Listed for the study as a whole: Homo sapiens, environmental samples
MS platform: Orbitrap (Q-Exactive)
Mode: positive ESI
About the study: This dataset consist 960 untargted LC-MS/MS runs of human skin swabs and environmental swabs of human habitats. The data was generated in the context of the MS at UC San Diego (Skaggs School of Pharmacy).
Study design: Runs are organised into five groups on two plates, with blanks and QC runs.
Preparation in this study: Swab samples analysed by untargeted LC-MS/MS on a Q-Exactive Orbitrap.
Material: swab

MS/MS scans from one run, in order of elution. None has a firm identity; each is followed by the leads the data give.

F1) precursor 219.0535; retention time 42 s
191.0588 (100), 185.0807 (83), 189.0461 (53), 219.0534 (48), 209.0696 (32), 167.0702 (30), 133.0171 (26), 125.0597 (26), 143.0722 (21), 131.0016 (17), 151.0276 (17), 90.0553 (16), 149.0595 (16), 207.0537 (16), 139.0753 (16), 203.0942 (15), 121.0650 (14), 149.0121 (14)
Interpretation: Probably not a sample metabolite as such: iron adduct ion, FeC5H15N4O2+. This scan alone may not settle the call. Confidence 0.87.

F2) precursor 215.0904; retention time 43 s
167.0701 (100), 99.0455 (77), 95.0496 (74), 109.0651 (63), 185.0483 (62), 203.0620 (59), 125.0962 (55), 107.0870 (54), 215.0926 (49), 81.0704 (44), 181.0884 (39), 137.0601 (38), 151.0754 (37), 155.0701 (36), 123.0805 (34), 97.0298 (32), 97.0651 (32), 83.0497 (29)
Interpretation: Composition C10H15O5+; not identified further. Another ion of the same compound would help confirm this.

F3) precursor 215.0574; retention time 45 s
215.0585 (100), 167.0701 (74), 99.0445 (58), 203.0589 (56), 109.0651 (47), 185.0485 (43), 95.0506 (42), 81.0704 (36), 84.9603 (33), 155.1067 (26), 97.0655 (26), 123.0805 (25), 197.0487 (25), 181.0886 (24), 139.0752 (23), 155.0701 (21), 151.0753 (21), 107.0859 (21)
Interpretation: Small ions: 109.0651 C7H9O+, 107.0859 C8H11+, 99.0445 C5H7O2+, 81.0704 C6H9+.

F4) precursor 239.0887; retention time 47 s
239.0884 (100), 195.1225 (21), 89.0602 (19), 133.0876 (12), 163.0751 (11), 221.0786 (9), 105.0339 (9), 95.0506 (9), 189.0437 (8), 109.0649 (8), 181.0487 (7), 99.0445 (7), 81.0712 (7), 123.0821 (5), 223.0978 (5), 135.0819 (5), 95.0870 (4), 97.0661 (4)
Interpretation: Composition C10H16NaO5+; not identified further. This scan alone may not settle the call.

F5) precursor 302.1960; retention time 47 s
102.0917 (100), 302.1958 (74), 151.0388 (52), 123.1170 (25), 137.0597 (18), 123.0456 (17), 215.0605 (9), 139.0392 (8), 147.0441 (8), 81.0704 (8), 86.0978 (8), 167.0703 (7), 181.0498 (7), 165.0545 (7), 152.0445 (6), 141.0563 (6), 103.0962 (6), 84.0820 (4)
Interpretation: Tentatively CC1(C)CC(OC(=O)CCC(=O)O)CC(C)(C)N1CCO (C15H27NO5, [M+H]+). Confidence 0.70.
Peaks: m/z 81.0704 C6H9+; m/z 102.0917 C5H12NO+; m/z 123.1170 C9H15+; m/z 137.0597 C8H9O2+; m/z 139.0392 C7H7O3+; m/z 147.0441 C9H7O2+; m/z 151.0388 C8H7O3+; m/z 165.0545 C9H9O3+; m/z 302.1958 C15H28NO5+ (precursor)
Chance of each structure for C15H27NO5 [M+H]+: 0.70 CC1(C)CC(OC(=O)CCC(=O)O)CC(C)(C)N1CCO; 0.30 something else

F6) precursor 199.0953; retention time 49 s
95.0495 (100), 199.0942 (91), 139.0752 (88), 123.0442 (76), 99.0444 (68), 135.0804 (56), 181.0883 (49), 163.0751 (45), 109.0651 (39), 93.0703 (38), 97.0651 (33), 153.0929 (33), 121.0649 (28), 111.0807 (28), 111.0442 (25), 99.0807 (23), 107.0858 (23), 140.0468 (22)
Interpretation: Losses from the precursor: 2 H2O to 163.0751, C2H4O2 to 139.0752. Small ions: 123.0442 C7H7O2+, 121.0649 C8H9O+, 111.0807 C7H11O+, 111.0442 C6H7O2+, 109.0651 C7H9O+, 107.0858 C8H11+, 99.0807 C6H11O+, 99.0444 C5H7O2+, 97.0651 C6H9O+, 95.0495 C6H7O+, 93.0703 C7H9+.

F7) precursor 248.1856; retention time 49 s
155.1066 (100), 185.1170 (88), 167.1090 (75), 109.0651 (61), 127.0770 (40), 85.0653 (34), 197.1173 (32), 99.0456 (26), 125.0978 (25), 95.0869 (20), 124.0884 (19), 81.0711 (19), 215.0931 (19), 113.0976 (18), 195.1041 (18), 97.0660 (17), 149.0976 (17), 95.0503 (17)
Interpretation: Likely formula C12H22O4 ([M+NH4]+, ion C12H26NO4+).

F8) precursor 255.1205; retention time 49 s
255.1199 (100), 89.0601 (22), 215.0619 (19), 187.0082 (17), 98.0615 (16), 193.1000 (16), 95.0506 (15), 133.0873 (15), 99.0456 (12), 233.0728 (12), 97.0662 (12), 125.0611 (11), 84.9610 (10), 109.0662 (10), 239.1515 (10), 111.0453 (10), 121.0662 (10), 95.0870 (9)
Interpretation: Best ion formula, uncertain: C11H20NaO5+. This spectrum alone may not be enough to confirm it.
